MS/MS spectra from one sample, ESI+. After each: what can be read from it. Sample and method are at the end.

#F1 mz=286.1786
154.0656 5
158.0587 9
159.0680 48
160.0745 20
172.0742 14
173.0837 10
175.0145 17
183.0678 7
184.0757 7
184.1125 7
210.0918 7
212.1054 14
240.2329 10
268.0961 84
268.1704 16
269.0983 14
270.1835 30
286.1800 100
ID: Likely formula C18H23NO2 ([M+H]+, ion C18H24NO2+). Retention 5.0 min.

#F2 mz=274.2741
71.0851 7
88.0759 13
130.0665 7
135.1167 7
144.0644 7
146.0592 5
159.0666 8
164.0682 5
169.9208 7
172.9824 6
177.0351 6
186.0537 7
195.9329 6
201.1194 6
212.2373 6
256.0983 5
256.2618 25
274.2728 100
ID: Tentative composition C16H36NO2+. A better scan would help confirm this. Retention 5.0 min.

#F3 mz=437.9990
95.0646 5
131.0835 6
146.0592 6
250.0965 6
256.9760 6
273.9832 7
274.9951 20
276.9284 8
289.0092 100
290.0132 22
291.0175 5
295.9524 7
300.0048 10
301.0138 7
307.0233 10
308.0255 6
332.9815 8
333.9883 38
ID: Unknown. Retention 5.1 min.

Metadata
Organism: Pseudomonas aeruginosa
Mass spectrometer: impact
This injection: medium: SCFM1 artificial sputum medium; strain: PAO1; setting: static 24-well plate, 37 C; time: 72 h; porcine gastric mucin: none
Project: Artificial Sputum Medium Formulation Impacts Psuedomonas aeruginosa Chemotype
